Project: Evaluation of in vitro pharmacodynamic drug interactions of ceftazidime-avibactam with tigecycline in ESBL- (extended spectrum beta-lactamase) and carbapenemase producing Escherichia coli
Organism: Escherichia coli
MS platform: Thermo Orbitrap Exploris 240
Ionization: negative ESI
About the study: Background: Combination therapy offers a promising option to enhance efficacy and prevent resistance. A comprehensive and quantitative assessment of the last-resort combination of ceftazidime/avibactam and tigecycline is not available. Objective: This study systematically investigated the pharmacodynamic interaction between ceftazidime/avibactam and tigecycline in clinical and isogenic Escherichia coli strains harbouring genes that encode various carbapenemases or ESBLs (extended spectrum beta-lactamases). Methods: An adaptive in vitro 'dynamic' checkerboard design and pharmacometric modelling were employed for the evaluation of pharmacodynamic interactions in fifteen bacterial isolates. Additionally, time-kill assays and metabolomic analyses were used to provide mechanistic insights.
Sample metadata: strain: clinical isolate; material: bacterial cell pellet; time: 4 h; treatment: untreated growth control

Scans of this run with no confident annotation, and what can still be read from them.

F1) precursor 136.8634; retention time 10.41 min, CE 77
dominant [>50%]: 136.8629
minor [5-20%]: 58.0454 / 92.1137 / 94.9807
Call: Reads as inorganic or metal-containing ion. A better scan would help confirm this. (p = 0.78) The spectrum may be mixed.

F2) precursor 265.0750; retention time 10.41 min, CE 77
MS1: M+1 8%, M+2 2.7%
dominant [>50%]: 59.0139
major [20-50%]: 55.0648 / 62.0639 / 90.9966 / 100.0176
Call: Best ion formula, uncertain: C10H17O6S-. A better scan would help confirm this. (p = 0.78).
Fragment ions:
  m/z 59.0139 C2H3O2-

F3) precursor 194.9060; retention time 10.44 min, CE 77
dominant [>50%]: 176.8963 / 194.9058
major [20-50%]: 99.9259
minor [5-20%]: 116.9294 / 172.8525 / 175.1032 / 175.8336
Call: Reads as inorganic or metal-containing ion. (p = 0.80)

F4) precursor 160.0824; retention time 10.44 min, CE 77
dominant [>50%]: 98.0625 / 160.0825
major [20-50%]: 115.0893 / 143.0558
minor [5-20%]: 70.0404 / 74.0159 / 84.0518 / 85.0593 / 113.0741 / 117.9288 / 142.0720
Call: Mass differences fit NH3 to 143.0558, H2O to 142.0720.

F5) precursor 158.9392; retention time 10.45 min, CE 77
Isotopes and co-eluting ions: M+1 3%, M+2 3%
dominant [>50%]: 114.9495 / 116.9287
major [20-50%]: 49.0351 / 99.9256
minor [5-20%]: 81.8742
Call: Reads as metal adduct ion. (p = 0.82)

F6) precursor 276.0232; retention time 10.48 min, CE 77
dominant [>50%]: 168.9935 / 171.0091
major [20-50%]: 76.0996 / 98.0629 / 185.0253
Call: Ranked ion formulas (unconfirmed): C14H8ClFNO2- (score 0.47, explains 71%).

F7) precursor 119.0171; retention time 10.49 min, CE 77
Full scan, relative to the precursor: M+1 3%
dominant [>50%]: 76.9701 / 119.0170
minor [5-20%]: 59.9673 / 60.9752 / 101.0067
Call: Best ion formula, uncertain: C4H7O2S-. (p = 0.51).
Fragment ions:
  m/z 60.9752 CHOS-
  m/z 76.9701 CHO2S-
  m/z 101.0067 C4H5OS-
  m/z 119.0170 C4H7O2S- (precursor)

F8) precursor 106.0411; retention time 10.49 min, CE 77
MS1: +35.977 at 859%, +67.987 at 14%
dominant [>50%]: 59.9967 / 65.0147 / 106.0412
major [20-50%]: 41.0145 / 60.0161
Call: C5H4N3-; most likely C5H5N3 as [M-H]-. No structure assigned.

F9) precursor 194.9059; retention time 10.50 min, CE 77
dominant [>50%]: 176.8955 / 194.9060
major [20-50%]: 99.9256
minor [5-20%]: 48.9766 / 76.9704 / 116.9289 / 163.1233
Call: Reads as inorganic or metal-containing ion. (p = 0.80)

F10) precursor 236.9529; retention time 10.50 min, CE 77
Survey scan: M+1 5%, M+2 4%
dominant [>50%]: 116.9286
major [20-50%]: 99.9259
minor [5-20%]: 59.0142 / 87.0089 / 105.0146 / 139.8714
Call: No annotation.

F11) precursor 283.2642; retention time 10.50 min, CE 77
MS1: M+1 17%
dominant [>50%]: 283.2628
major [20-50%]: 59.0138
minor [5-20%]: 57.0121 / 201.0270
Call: C18H35O2-; most likely C18H36O2 as [M-H]-. No structure assigned.

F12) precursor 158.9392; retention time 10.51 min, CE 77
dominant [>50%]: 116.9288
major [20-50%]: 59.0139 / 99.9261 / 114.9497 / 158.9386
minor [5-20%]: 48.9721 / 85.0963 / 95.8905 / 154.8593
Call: Reads as inorganic or metal-containing ion. (p = 0.80)

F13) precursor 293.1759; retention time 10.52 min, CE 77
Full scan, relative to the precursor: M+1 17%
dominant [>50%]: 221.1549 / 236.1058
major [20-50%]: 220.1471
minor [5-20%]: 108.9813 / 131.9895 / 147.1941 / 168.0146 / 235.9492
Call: Ranked ion formulas (unconfirmed): C17H25O4- (score 0.80, explains 60%).

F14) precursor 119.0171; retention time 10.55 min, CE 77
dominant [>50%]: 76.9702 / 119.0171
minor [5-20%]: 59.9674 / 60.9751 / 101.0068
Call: Best ion formula, uncertain: C4H7O2S-. Class: Sulfonyls. (p = 0.51) The spectrum may be mixed.
Fragment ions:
  m/z 60.9751 CHOS-
  m/z 76.9702 CHO2S-
  m/z 101.0068 C4H5OS-
  m/z 119.0171 C4H7O2S- (precursor)

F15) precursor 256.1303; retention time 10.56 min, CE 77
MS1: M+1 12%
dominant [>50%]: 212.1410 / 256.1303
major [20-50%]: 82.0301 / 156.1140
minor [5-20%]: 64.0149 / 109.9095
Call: [M-H]- of C11H19N3O4; a weak lead is PyroGlu-Lys, NCCCCC(NC(=O)C1CCC(=O)N1)C(=O)O or something close to it. (p = 0.68).
Fragment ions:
  m/z 82.0301 C4H4NO-
  m/z 156.1140 C7H14N3O-
  m/z 212.1410 C10H18N3O2-
  m/z 256.1303 C11H18N3O4- (precursor)
Possible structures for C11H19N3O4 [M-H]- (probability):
  PyroGlu-Lys, NCCCCC(NC(=O)C1CCC(=O)N1)C(=O)O (68%)
  other (32%)

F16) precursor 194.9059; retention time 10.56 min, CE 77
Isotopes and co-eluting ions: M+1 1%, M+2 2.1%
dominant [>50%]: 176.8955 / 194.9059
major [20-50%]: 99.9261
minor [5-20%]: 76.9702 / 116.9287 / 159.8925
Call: Reads as inorganic or metal-containing ion. (p = 0.80)

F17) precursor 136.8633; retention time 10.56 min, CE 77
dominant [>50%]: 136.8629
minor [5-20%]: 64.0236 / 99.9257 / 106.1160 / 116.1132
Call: Reads as inorganic or metal-containing ion. A better scan would help confirm this. (p = 0.78) The spectrum may be mixed.

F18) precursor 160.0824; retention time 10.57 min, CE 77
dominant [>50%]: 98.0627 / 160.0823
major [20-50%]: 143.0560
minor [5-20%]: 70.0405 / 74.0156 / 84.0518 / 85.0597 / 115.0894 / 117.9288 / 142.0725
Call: Mass differences fit NH3 to 143.0560, H2O to 142.0725.

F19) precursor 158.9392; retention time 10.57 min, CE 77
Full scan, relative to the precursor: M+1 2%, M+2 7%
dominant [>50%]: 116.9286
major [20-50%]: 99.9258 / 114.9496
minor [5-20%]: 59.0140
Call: Reads as inorganic or metal-containing ion. (p = 0.80)

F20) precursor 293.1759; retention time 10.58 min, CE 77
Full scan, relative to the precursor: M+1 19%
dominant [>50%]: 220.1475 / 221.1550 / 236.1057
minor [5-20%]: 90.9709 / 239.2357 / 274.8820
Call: Ranked ion formulas (unconfirmed): C17H25O4- (score 0.86, explains 72%).

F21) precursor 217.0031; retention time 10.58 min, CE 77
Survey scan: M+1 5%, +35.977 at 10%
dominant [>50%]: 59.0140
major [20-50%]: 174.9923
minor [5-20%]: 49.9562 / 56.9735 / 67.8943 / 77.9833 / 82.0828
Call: Mass differences fit C2H2O to 174.9923.

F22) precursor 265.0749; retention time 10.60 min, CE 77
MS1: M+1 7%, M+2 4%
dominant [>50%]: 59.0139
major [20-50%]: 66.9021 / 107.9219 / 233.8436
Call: Best ion formula, uncertain: C10H17O6S-. A better scan would help confirm this. (p = 0.87).
Fragment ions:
  m/z 59.0139 C2H3O2-
